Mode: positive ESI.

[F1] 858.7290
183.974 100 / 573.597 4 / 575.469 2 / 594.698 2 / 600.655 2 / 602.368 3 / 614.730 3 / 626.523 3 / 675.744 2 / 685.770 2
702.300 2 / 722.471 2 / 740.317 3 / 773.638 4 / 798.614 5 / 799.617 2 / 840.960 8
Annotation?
Ion formula probably C50H101NO7P+. Another ion of the same compound would help confirm this. Some main peaks are unassigned, so the spectrum may be mixed. Eluted at 79.5 min.

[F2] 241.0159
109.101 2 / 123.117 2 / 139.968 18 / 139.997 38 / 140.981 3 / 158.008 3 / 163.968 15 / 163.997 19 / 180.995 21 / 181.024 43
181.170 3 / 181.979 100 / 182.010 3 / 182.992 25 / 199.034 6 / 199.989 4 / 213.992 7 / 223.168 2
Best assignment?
Likely calcium adduct ion: CaC4H13N2O5S+. Eluted at 79.3 min.

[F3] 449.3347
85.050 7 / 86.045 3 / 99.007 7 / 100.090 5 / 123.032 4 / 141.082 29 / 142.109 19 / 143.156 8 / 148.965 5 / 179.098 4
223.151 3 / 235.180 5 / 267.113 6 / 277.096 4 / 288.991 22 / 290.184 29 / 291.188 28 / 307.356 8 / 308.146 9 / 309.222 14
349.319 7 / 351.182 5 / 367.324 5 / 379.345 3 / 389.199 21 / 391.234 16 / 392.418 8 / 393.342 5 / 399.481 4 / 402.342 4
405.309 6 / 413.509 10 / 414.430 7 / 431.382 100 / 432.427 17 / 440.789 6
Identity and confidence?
Small ions: 142.109 C5H12N5+, 99.007 C4H3O3+. No confident formula. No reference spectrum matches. Eluted at 80.0 min.

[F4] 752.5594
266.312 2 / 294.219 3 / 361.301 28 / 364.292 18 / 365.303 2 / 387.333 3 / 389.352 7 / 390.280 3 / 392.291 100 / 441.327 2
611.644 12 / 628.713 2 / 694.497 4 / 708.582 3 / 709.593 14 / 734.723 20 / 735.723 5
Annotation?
Ion formula probably C43H79NO7P+. A better scan would help confirm this. Eluted at 79.6 min.

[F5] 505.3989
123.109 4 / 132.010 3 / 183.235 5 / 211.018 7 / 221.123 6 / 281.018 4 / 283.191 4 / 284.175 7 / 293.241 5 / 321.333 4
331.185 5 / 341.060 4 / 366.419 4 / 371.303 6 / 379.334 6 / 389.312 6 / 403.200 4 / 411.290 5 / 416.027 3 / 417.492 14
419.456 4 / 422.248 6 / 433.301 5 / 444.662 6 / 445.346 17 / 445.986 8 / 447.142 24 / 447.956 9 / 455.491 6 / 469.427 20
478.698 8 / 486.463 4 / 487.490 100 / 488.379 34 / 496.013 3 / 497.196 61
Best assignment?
Ion formula probably C30H53N2O4+. A better scan would help confirm this. Some main peaks are unassigned, so the spectrum may be mixed. Eluted at 80.1 min.

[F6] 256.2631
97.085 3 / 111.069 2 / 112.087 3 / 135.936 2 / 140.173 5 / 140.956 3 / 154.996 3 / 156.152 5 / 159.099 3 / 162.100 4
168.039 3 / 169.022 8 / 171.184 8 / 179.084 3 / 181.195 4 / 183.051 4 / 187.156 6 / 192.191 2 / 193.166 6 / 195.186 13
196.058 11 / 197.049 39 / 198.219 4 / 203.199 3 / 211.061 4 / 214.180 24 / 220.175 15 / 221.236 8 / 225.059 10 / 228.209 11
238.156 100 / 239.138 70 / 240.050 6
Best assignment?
Ion formula probably C16H34NO+. A better scan would help confirm this. Some main peaks are unassigned, so the spectrum may be mixed. Eluted at 79.1 min.

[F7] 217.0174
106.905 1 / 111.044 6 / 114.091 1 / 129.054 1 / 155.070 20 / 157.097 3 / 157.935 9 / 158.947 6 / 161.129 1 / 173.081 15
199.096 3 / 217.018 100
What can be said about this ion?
Small ions: 111.044 C6H7O2+. No confident formula. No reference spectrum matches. Eluted at 79.4 min.

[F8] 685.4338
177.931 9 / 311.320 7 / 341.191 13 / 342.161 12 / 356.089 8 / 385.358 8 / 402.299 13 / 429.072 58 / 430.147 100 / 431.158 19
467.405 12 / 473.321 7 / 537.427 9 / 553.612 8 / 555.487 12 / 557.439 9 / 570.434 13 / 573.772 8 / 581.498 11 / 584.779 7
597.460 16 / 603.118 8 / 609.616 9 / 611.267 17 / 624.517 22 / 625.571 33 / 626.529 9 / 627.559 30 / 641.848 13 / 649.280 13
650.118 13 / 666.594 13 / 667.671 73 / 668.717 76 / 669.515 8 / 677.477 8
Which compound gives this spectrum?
The ion is C42H63NaO4P+. Another ion of the same compound would help confirm this. Eluted at 79.6 min.

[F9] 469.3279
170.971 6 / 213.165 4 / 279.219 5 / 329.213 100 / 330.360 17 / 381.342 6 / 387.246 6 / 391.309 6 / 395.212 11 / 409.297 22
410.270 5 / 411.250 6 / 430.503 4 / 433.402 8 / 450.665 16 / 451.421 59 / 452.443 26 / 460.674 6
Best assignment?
Ion formula probably C28H46NaO4+. Another ion of the same compound would help confirm this. Eluted at 79.0 min.

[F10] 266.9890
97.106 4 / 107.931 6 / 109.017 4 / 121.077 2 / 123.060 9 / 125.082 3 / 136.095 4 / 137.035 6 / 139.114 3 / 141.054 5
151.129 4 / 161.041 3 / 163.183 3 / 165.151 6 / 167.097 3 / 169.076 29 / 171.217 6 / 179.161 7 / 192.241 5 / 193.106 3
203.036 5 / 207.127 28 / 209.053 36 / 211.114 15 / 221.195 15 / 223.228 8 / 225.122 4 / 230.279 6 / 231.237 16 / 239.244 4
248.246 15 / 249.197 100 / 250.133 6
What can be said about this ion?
Likely inorganic or metal-containing ion. A better scan would help confirm this. Eluted at 79.8 min.

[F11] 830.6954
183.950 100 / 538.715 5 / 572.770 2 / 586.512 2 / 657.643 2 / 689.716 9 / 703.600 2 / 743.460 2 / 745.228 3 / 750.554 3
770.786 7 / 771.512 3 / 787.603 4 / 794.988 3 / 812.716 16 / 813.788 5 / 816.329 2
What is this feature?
Ion formula probably C48H97NO7P+. A better scan would help confirm this. Some main peaks are unassigned, so the spectrum may be mixed. Eluted at 79.5 min.

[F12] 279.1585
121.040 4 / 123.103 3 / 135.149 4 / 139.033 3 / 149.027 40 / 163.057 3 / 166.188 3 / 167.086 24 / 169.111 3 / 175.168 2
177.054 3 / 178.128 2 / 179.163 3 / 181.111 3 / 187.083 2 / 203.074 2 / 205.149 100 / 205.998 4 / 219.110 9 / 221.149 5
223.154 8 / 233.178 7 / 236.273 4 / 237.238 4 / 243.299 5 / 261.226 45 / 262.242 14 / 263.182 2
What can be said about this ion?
Ion formula probably C16H23O4+. Some main peaks are unassigned, so the spectrum may be mixed. Eluted at 79.1 min.

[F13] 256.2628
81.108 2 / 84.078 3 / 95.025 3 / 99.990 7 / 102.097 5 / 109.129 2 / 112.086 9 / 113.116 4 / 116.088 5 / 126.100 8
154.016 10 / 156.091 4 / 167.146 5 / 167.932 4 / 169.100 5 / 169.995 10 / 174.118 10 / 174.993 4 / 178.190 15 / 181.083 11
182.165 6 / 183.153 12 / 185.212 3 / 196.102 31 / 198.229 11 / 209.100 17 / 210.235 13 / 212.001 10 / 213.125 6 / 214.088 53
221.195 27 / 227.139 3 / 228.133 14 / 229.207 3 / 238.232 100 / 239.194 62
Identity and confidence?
Ion formula probably C16H34NO+. Some main peaks are unassigned, so the spectrum may be mixed. Eluted at 80.1 min.

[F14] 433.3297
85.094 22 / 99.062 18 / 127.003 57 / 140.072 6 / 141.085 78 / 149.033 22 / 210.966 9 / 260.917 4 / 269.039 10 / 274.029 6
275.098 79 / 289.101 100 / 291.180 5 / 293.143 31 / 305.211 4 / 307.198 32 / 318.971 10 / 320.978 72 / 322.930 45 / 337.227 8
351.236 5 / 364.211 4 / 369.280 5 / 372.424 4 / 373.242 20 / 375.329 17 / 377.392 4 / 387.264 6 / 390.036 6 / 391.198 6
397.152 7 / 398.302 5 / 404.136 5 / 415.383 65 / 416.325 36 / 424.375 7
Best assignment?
Peaks explained: 369.280 C25H37O2+, 305.211 C19H29O3+, 127.003 C5H3O4+. Ion formula probably C27H45O4+. Some main peaks are unassigned, so the spectrum may be mixed. Eluted at 79.3 min.

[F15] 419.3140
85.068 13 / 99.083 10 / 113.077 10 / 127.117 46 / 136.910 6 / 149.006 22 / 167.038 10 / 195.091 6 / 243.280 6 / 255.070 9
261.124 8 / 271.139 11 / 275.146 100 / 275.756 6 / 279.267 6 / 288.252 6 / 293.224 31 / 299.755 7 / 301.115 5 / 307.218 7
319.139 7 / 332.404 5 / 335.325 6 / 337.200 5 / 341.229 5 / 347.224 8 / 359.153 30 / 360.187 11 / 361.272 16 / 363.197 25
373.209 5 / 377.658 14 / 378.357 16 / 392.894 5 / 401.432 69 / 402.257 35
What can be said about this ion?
The ion is C26H43O4+. A better scan would help confirm this. Some main peaks are unassigned, so the spectrum may be mixed. Eluted at 79.3 min.

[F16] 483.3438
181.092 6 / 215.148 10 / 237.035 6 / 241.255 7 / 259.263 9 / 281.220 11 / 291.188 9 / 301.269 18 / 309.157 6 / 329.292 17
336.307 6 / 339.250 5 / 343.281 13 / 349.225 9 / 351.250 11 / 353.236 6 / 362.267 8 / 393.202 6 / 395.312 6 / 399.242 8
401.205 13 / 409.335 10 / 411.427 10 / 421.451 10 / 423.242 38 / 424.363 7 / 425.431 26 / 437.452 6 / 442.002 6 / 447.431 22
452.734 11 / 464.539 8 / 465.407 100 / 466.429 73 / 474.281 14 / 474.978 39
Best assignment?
The ion is C29H48NaO4+. A better scan would help confirm this. Eluted at 79.7 min.

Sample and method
Organism or sample type: Homo sapiens
Acquired on: LTQ Orbitrap Velos
Study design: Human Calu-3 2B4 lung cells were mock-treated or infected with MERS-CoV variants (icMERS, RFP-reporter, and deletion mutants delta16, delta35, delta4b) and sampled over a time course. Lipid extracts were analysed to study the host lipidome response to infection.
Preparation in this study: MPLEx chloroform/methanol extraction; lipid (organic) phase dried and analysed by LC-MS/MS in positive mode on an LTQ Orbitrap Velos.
Treatment: mock infection
Time: 7 hours
Method: lipidomics, positive mode
Material: Calu-3 2B4 cells
Dataset: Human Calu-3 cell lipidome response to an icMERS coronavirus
